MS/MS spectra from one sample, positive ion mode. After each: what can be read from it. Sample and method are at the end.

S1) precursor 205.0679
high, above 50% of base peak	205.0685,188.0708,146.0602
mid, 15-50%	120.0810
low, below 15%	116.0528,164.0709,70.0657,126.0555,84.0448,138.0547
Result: Unknown. RT 140 s.

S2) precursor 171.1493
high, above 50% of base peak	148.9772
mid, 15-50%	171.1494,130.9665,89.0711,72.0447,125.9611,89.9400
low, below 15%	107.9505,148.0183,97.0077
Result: Tentative composition C9H19N2O+. Some main peaks are unassigned, so the spectrum may be mixed. RT 141 s.

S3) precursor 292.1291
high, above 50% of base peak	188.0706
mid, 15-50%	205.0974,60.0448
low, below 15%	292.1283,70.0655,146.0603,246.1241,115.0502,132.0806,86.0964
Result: Likely NC(CO)C(=O)NC(Cc1c[nH]c2ccccc12)C(=O)O or a close isomer (C14H17N3O4, [M+H]+). RT 141 s.
Ranked candidates for C14H17N3O4 [M+H]+: NC(CO)C(=O)NC(Cc1c[nH]c2ccccc12)C(=O)O 0.73; other 0.27
Peak formulas, by exact mass: 60.0448 C2H6NO+; 70.0655 C4H8N+; 86.0964 C5H12N+; 115.0502 C4H7N2O2+; 132.0806 C9H10N+; 146.0603 C9H8NO+; 188.0706 C11H10NO2+; 205.0974 C11H13N2O2+ (C3H5NO2 lost); 246.1241 C13H16N3O2+ (CH2O2 lost); 292.1283 C14H18N3O4+ precursor

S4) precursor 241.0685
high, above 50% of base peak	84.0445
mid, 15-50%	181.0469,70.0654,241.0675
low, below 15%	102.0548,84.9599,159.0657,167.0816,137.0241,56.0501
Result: Losses from the precursor: C2H4O2 to 181.0469. Fragments with one fitting formula: 167.0816 C8H11N2O2+, 102.0548 C4H8NO2+, 84.0445 C4H6NO+, 70.0654 C4H8N+, 56.0501 C3H6N+. Commonly read as 84.0445 (glutamate or glutamine fragment), 70.0654 (proline immonium), though other structures fit. Candidate ion formulas, none certain: C7H9N6O4+ (70% of fragment height). RT 141 s.

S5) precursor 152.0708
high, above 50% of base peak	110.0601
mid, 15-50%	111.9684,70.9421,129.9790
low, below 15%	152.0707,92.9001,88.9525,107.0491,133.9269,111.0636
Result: [M+H]+ of C8H9NO2, probably Acetaminophen, CC(=O)Nc1ccc(O)cc1. RT 142 s.
Ranked candidates for C8H9NO2 [M+H]+: Acetaminophen, CC(=O)Nc1ccc(O)cc1 0.74; 2-Acetamidophenol, CC(=O)Nc1ccccc1O 0.05; other 0.21
Peak formulas, by exact mass: 107.0491 C7H7O+ (CH3NO lost); 110.0601 C6H8NO+ (C2H2O lost); 152.0707 C8H10NO2+ precursor

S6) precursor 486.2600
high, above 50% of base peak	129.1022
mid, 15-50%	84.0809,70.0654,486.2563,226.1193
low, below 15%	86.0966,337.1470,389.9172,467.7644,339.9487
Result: Fragments with one fitting formula: 129.1022 C6H13N2O+, 86.0966 C5H12N+, 84.0809 C5H10N+, 70.0654 C4H8N+. Commonly read as 84.0809 (lysine or pipecolate immonium), 70.0654 (proline immonium), though other structures fit. Candidate ion formulas, none certain: C26H36N3O6+ (64% of fragment height). RT 143 s.

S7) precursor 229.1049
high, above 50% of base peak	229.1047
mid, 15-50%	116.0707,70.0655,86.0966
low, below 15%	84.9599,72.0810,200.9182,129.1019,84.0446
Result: Fragments with one fitting formula: 86.0966 C5H12N+, 70.0655 C4H8N+. Commonly read as 86.0966 (leucine or isoleucine immonium), 70.0655 (proline immonium), though other structures fit. RT 143 s.

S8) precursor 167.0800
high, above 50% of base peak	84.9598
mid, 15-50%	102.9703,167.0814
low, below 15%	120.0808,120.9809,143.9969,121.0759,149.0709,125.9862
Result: Likely inorganic or metal-containing ion. RT 144 s.

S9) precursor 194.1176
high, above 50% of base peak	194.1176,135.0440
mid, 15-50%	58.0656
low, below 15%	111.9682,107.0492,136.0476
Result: Likely formula C11H16NO2 ([M]+, ion C11H16NO2+). RT 148 s.
Ranked candidates for C11H16NO2 [M]+: (4-carboxyphenyl)methyl-trimethylazanium, C[N+](C)(C)Cc1ccc(C(=O)O)cc1 0.57; (3-carboxyphenyl)methyl-trimethylazanium, C[N+](C)(C)Cc1cccc(C(=O)O)c1 0.06; other 0.37
Peak formulas, by exact mass: 58.0656 C3H8N+; 107.0492 C7H7O+ (C4H9NO lost); 135.0440 C8H7O2+ (C3H9N lost); 194.1176 C11H16NO2+ precursor

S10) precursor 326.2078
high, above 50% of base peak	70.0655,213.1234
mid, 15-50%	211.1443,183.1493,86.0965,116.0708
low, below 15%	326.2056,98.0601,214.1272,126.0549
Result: Tentatively Ile-Pro-Pro, CCC(C)C(N)C(=O)N1CCCC1C(=O)N1CCCC1C(=O)O or a related isomer (C16H27N3O4, [M+H]+). Likely class: Polypeptides. RT 150 s.
Ranked candidates for C16H27N3O4 [M+H]+: Ile-Pro-Pro, CCC(C)C(N)C(=O)N1CCCC1C(=O)N1CCCC1C(=O)O 0.57; Leu-Pro-Pro, CC(C)CC(N)C(=O)N1CCCC1C(=O)N1CCCC1C(=O)O 0.13; other 0.30
Peak formulas, by exact mass: 70.0655 C4H8N+; 86.0965 C5H12N+; 98.0601 C5H8NO+; 116.0708 C5H10NO2+; 183.1493 C10H19N2O+; 211.1443 C11H19N2O2+; 213.1234 C10H17N2O3+; 326.2056 C16H28N3O4+ precursor

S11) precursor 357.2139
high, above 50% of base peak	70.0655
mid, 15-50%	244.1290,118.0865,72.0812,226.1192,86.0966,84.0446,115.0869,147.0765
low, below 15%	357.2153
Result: Tentatively Ile-Pro-Gln, CCC(C)C(N)C(=O)N1CCCC1C(=O)NC(CCC(N)=O)C(=O)O or a related isomer (C16H28N4O5, [M+H]+). RT 151 s.
Ranked candidates for C16H28N4O5 [M+H]+: Leu-Pro-Gln, CC(C)CC(N)C(=O)N1CCCC1C(=O)NC(CCC(N)=O)C(=O)O 0.24; Ile-Pro-Gln, CCC(C)C(N)C(=O)N1CCCC1C(=O)NC(CCC(N)=O)C(=O)O 0.15; other 0.61
Peak formulas, by exact mass: 70.0655 C4H8N+; 72.0812 C4H10N+; 84.0446 C4H6NO+; 86.0966 C5H12N+; 115.0869 C5H11N2O+; 118.0865 C5H12NO2+; 147.0765 C5H11N2O3+; 226.1192 C10H16N3O3+; 244.1290 C10H18N3O4+; 357.2153 C16H29N4O5+ precursor

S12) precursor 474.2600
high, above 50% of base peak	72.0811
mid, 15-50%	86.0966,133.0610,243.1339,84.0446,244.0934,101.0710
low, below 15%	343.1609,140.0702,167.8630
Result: Fragments with one fitting formula: 101.0710 C4H9N2O+, 86.0966 C5H12N+, 84.0446 C4H6NO+, 72.0811 C4H10N+. Commonly read as 86.0966 (leucine or isoleucine immonium), 84.0446 (glutamate or glutamine fragment), though other structures fit. Candidate ion formulas, none certain: C25H36N3O6+ (77% of fragment height). RT 152 s.

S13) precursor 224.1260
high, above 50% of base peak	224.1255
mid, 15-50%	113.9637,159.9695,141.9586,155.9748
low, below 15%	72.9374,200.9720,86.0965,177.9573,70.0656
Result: Likely inorganic or metal-containing ion. RT 153 s.

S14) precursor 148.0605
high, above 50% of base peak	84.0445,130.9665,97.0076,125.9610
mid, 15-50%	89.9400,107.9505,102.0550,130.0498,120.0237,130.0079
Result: Likely glutamic acid, NC(CCC(=O)O)C(=O)O or a close isomer (C5H9NO4, [M+H]+). Some main peaks are unassigned, so the spectrum may be mixed. RT 154 s.

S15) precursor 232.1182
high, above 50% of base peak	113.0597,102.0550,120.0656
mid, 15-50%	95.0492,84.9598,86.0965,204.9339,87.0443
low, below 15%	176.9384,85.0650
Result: Likely formula C10H17NO5 ([M+H]+, ion C10H18NO5+). RT 155 s.
Ranked candidates for C10H17NO5 [M+H]+: CC(=CC(=O)N(O)CCCC(=O)O)CCO (in silico) 0.18; other 0.82
Peak formulas, by exact mass: 85.0650 C5H9O+; 86.0965 C5H12N+; 87.0443 C4H7O2+; 95.0492 C6H7O+; 102.0550 C4H8NO2+; 113.0597 C6H9O2+; 120.0656 C4H10NO3+

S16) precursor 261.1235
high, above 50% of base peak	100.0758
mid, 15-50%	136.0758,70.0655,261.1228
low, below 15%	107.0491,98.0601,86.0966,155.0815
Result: Likely cyclo(tyrosyl-prolyl), O=C1NC(Cc2ccc(O)cc2)C(=O)N2CCCC12 or a close isomer (C14H16N2O3, [M+H]+). RT 159 s.
Ranked candidates for C14H16N2O3 [M+H]+: cyclo(tyrosyl-prolyl), O=C1NC(Cc2ccc(O)cc2)C(=O)N2CCCC12 0.84; O=C1NC2CCCN(C2=O)C1Cc1ccc(O)cc1 0.07; other 0.09
Peak formulas, by exact mass: 70.0655 C4H8N+; 86.0966 C5H12N+; 98.0601 C5H8NO+; 100.0758 C5H10NO+; 107.0491 C7H7O+; 136.0758 C8H10NO+; 155.0815 C7H11N2O2+; 261.1228 C14H17N2O3+ precursor

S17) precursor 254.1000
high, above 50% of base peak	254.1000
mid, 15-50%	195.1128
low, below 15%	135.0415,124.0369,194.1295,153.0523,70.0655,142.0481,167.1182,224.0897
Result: Composition C10H17NNaO5+; not identified further. Another ion of the same compound would help confirm this. RT 160 s.

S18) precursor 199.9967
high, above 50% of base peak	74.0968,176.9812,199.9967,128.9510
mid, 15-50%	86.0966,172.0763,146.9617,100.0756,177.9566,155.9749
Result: Likely inorganic or metal-containing ion. RT 160 s.

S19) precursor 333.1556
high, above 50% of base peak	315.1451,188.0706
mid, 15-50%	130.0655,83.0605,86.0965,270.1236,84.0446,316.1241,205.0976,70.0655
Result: Tentatively Glutaminyl-tryptophan, NC(=O)CCC(N)C(=O)NC(Cc1c[nH]c2ccccc12)C(=O)O or a related isomer (C16H20N4O4, [M+H]+). Likely class: Carboxylic acids and derivatives. RT 162 s.
Ranked candidates for C16H20N4O4 [M+H]+: Glutaminyl-tryptophan, NC(=O)CCC(N)C(=O)NC(Cc1c[nH]c2ccccc12)C(=O)O 0.65; NC(=O)C(N)CCC(=O)NC(Cc1c[nH]c2ccccc12)C(=O)O 0.04; other 0.31
Peak formulas, by exact mass: 70.0655 C4H8N+; 83.0605 C4H7N2+; 84.0446 C4H6NO+; 86.0965 C5H12N+; 130.0655 C9H8N+; 188.0706 C11H10NO2+; 205.0976 C11H13N2O2+; 270.1236 C15H16N3O2+ (CH5NO2 lost); 315.1451 C16H19N4O3+ (H2O lost)

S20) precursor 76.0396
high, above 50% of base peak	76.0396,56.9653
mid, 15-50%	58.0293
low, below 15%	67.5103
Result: Composition C2H6NO2+; not identified further. RT 163 s.

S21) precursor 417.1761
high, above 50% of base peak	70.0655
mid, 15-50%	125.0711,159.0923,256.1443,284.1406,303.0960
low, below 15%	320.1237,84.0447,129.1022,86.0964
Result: Likely O=C(O)CC(NC(=O)C(Cc1c[nH]c2ccccc12)NC(=O)C1CCCN1)C(=O)O or a close isomer (C20H24N4O6, [M+H]+). RT 165 s.
Ranked candidates for C20H24N4O6 [M+H]+: O=C(O)CC(NC(=O)C(Cc1c[nH]c2ccccc12)NC(=O)C1CCCN1)C(=O)O 0.71; other 0.29
Peak formulas, by exact mass: 70.0655 C4H8N+; 84.0447 C4H6NO+; 86.0964 C5H12N+; 125.0711 C6H9N2O+; 129.1022 C6H13N2O+; 159.0923 C10H11N2+; 256.1443 C15H18N3O+; 320.1237 C15H18N3O5+ (C5H7NO lost)

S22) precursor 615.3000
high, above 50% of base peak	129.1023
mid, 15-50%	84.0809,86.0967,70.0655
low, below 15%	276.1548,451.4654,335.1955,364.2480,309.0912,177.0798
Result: Fragments with one fitting formula: 129.1023 C6H13N2O+, 86.0967 C5H12N+, 84.0809 C5H10N+, 70.0655 C4H8N+. Commonly read as 86.0967 (leucine or isoleucine immonium), 84.0809 (lysine or pipecolate immonium), 70.0655 (proline immonium), though other structures fit. RT 166 s.

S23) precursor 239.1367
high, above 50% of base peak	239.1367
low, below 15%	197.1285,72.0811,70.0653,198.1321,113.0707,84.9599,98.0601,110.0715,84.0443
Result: Tentative composition C10H20N2NaO3+. Another ion of the same compound would help confirm this. RT 170 s.
Peak formulas, by exact mass: 70.0653 C4H8N+; 72.0811 C4H10N+; 84.0443 C4H6NO+; 98.0601 C5H8NO+; 113.0707 C5H9N2O+; 197.1285 C10H17N2O2+ (H3NaO lost); 239.1367 C10H20N2NaO3+ precursor

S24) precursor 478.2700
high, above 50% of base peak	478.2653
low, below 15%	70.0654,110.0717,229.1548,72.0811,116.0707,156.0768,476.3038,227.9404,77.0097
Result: Fragments with one fitting formula: 156.0768 C6H10N3O2+, 116.0707 C5H10NO2+, 72.0811 C4H10N+, 70.0654 C4H8N+. Commonly read as 70.0654 (proline immonium), though other structures fit. Candidate ion formulas, none certain: C28H36N3O4+ (73% of fragment height). RT 175 s.

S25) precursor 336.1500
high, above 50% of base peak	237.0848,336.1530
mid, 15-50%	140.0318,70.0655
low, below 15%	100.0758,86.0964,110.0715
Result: Fragments with one fitting formula: 100.0758 C5H10NO+, 86.0964 C5H12N+, 70.0655 C4H8N+. Commonly read as 70.0655 (proline immonium), though other structures fit. RT 176 s.

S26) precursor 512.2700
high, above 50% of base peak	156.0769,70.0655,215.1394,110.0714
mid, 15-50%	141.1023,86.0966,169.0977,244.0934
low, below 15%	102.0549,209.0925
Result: Fragments with one fitting formula: 156.0769 C6H10N3O2+, 141.1023 C7H13N2O+, 110.0714 C5H8N3+, 102.0549 C4H8NO2+, 86.0966 C5H12N+, 70.0655 C4H8N+. Commonly read as 110.0714 (histidine immonium), 86.0966 (leucine or isoleucine immonium), 70.0655 (proline immonium), though other structures fit. RT 178 s.

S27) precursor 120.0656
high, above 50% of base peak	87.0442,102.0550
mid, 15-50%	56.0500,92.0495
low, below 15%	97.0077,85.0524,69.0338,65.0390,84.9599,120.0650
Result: Likely formula C4H9NO3 ([M+H]+, ion C4H10NO3+). RT 178 s.

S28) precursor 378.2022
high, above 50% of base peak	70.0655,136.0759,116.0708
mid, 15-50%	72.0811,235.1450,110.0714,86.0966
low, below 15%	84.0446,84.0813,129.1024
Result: Tentatively Tyr-Val-Pro, CC(C)C(NC(=O)C(N)Cc1ccc(O)cc1)C(=O)N1CCCC1C(=O)O or a related isomer (C19H27N3O5, [M+H]+). Likely class: Carboxylic acids and derivatives. RT 179 s.
Ranked candidates for C19H27N3O5 [M+H]+: Val-Tyr-Pro, CC(C)C(N)C(=O)NC(Cc1ccc(O)cc1)C(=O)N1CCCC1C(=O)O 0.27; Tyr-Val-Pro, CC(C)C(NC(=O)C(N)Cc1ccc(O)cc1)C(=O)N1CCCC1C(=O)O 0.20; other 0.53
Peak formulas, by exact mass: 70.0655 C4H8N+; 72.0811 C4H10N+; 84.0446 C4H6NO+; 84.0813 C5H10N+; 86.0966 C5H12N+; 110.0714 C5H8N3+; 116.0708 C5H10NO2+; 129.1024 C6H13N2O+; 136.0759 C8H10NO+; 235.1450 C13H19N2O2+

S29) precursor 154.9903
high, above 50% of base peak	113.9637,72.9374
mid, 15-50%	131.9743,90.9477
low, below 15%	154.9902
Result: Likely inorganic or metal-containing ion. RT 183 s.

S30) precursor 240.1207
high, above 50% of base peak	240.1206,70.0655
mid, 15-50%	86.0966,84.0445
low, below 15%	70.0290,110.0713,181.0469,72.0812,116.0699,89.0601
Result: Losses from the precursor: C3H9N to 181.0469. Fragments with one fitting formula: 116.0699 C5H10NO2+, 110.0713 C5H8N3+, 89.0601 C4H9O2+, 86.0966 C5H12N+, 84.0445 C4H6NO+, 72.0812 C4H10N+, 70.0655 C4H8N+, 70.0290 C3H4NO+. Commonly read as 110.0713 (histidine immonium), 86.0966 (leucine or isoleucine immonium), 84.0445 (glutamate or glutamine fragment), though other structures fit. Candidate ion formulas, none certain: C10H19NNaO4+ (92% of fragment height). RT 184 s.

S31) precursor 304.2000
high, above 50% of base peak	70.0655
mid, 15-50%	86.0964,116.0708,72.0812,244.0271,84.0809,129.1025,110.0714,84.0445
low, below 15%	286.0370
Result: Fragments with one fitting formula: 129.1025 C6H13N2O+, 116.0708 C5H10NO2+, 110.0714 C5H8N3+, 86.0964 C5H12N+, 84.0809 C5H10N+, 84.0445 C4H6NO+, 72.0812 C4H10N+, 70.0655 C4H8N+. Commonly read as 110.0714 (histidine immonium), 86.0964 (leucine or isoleucine immonium), 84.0809 (lysine or pipecolate immonium), though other structures fit. RT 184 s.

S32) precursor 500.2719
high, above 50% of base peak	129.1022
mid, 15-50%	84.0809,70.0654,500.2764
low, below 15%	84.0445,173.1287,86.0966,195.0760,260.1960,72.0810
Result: Tentative composition C22H38N5O8+. RT 188 s.
Peak formulas, by exact mass: 70.0654 C4H8N+; 72.0810 C4H10N+; 84.0445 C4H6NO+; 84.0809 C5H10N+; 86.0966 C5H12N+; 129.1022 C6H13N2O+; 173.1287 C8H17N2O2+; 195.0760 C9H11N2O3+; 260.1960 C12H26N3O3+; 500.2764 C22H38N5O8+ precursor

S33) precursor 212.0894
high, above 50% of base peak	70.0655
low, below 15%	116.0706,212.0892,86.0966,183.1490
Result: Likely formula C8H15NO4 ([M+Na]+, ion C8H15NNaO4+). Another ion of the same compound would help confirm this. RT 189 s.
Peak formulas, by exact mass: 70.0655 C4H8N+; 86.0966 C5H12N+; 116.0706 C5H10NO2+ (C3H5NaO2 lost); 212.0892 C8H15NNaO4+ precursor

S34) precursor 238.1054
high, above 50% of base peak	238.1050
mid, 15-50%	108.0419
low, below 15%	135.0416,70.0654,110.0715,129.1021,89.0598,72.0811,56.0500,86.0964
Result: Likely formula C10H17NO4 ([M+Na]+, ion C10H17NNaO4+). RT 189 s.
Peak formulas, by exact mass: 56.0500 C3H6N+; 70.0654 C4H8N+; 72.0811 C4H10N+; 86.0964 C5H12N+; 89.0598 C4H9O2+; 108.0419 C4H7NNaO+; 135.0416 C6H8NaO2+; 238.1050 C10H17NNaO4+ precursor

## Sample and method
Sample origin: Escherichia coli
MS platform: Q Exactive
Preparation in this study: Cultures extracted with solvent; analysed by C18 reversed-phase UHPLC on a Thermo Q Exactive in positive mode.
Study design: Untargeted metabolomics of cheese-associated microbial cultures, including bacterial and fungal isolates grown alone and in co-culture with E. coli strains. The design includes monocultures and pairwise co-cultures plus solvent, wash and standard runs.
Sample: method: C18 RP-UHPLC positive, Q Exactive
Project: cheese cultures - Jan 2018
Tags: cheese, bacteria, fungi, untargeted
Accession: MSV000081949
